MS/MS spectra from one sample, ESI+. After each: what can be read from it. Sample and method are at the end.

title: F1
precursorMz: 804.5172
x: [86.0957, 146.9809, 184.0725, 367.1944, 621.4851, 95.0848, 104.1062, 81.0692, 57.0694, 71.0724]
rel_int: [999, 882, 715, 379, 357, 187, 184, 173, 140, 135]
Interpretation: Low-mass fragments fit 104.1062 C5H14NO+, 95.0848 C7H11+, 86.0957 C5H12N+, 81.0692 C6H9+, 57.0694 C4H9+. Commonly read as 104.1062 (choline), though other structures fit. RT 17.4 min.

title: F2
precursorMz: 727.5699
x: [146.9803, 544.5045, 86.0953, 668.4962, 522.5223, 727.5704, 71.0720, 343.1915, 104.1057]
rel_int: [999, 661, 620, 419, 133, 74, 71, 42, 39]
assignment: ["C2H5NaO4P+", "C36H66NO2+", "C5H12N+", "C36H72NNaO6P+ loss of C3H9N", "C34H68NO2+", "C39H81N2NaO6P+ precursor", null, null, null]
Interpretation: Ion C39H81N2NaO6P+, likely [M+Na]+ of C39H81N2O6P; structure open. RT 17.4 min.

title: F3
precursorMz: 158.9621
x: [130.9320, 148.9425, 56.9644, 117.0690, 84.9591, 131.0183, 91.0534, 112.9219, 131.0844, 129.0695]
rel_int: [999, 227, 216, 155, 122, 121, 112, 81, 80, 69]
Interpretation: No annotation. RT 17.5 min.

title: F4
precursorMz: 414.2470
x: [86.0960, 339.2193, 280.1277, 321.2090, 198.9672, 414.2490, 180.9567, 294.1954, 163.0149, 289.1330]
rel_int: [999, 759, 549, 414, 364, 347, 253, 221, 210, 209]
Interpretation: Low-mass fragments fit 86.0960 C5H12N+. RT 17.5 min.

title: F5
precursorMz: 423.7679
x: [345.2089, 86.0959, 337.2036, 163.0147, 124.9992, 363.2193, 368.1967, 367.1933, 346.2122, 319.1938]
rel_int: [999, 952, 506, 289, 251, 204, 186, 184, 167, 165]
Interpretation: Low-mass fragments fit 86.0959 C5H12N+. RT 17.5 min.

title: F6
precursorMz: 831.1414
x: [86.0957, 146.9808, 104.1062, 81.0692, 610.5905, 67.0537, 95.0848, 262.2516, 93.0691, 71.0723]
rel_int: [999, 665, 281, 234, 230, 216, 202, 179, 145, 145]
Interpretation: Low-mass fragments fit 104.1062 C5H14NO+, 95.0848 C7H11+, 93.0691 C7H9+, 86.0957 C5H12N+, 81.0692 C6H9+, 67.0537 C5H7+. Commonly read as 104.1062 (choline), though other structures fit. RT 17.5 min.

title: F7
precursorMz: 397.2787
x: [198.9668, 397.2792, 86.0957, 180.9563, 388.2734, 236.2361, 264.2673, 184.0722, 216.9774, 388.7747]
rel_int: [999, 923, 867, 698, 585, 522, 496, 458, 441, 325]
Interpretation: Low-mass fragments fit 86.0957 C5H12N+. RT 17.5 min.

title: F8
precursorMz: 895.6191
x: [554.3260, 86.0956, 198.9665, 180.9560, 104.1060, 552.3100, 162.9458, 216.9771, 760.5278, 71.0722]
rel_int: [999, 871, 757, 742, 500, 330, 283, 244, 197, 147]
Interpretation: Low-mass fragments fit 104.1060 C5H14NO+, 86.0956 C5H12N+. Commonly read as 104.1060 (choline), though other structures fit. RT 17.5 min.

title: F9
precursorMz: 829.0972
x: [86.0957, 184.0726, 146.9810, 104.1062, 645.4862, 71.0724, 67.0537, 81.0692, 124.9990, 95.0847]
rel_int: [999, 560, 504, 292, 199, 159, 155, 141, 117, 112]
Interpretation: Low-mass fragments fit 104.1062 C5H14NO+, 95.0847 C7H11+, 86.0957 C5H12N+, 81.0692 C6H9+, 67.0537 C5H7+. Commonly read as 104.1062 (choline), though other structures fit. RT 17.5 min.

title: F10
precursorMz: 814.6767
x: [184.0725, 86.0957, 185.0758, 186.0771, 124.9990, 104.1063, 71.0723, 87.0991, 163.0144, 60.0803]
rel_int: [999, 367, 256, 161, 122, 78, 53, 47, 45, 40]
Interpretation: Low-mass fragments fit 104.1063 C5H14NO+, 86.0957 C5H12N+. RT 17.5 min.

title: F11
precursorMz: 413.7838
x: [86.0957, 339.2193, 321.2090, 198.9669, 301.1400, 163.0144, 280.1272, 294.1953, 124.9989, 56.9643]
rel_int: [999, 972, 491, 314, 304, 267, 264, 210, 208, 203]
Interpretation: Low-mass fragments fit 86.0957 C5H12N+. RT 17.5 min.

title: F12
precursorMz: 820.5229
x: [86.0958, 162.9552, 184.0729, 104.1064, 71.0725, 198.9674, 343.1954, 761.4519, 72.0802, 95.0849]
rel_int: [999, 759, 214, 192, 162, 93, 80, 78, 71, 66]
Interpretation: Low-mass fragments fit 104.1064 C5H14NO+, 95.0849 C7H11+, 86.0958 C5H12N+, 72.0802 C4H10N+. Commonly read as 104.1064 (choline), though other structures fit. RT 17.5 min.

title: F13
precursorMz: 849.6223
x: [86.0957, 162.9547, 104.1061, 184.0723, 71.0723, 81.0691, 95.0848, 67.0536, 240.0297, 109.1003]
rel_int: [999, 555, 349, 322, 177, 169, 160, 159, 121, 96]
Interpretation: Low-mass fragments fit 109.1003 C8H13+, 104.1061 C5H14NO+, 95.0848 C7H11+, 86.0957 C5H12N+, 81.0691 C6H9+, 67.0536 C5H7+. Commonly read as 104.1061 (choline), though other structures fit. RT 17.5 min.

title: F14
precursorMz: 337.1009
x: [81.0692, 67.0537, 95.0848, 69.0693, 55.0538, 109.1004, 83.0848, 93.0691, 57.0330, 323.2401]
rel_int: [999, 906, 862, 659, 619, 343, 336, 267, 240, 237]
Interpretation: Candidate ion formulas, none certain: C18H22ClO2S+, score 0.18; C11H23NaO8P+, score 0.12; C15H17N2O7+, score 0.09. Low-mass fragments fit 109.1004 C8H13+, 95.0848 C7H11+, 93.0691 C7H9+, 83.0848 C6H11+, 81.0692 C6H9+, 69.0693 C5H9+, 67.0537 C5H7+, 57.0330 C3H5O+, 55.0538 C4H7+. RT 17.5 min.

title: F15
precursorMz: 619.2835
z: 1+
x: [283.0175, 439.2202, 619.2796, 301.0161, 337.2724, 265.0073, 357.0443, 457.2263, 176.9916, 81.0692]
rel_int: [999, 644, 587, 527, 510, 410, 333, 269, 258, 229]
assignment: ["C6H13NaO9P+", "C21H37NaO6P+", "C27H49NaO12P+ precursor", null, "C21H37O3+", "C6H11NaO8P+", null, null, "C3H7NaO5P+", "C6H9+"]
Interpretation: Ion C27H49NaO12P+, likely [M+Na]+ of C27H49O12P; structure open. Likely class: Glycerophospholipids. RT 17.5 min.

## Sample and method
Source: Homo sapiens
Mass spectrometer: Orbitrap Fusion Lumos
Preparation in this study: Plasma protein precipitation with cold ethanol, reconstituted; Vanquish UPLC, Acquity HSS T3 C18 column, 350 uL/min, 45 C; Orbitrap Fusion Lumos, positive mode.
Material: plasma (NIST RM 8231 suite)
Method: C18 HSS T3, positive mode
Extract: cold ethanol protein precipitation
Group: suite 3 material B
Dataset: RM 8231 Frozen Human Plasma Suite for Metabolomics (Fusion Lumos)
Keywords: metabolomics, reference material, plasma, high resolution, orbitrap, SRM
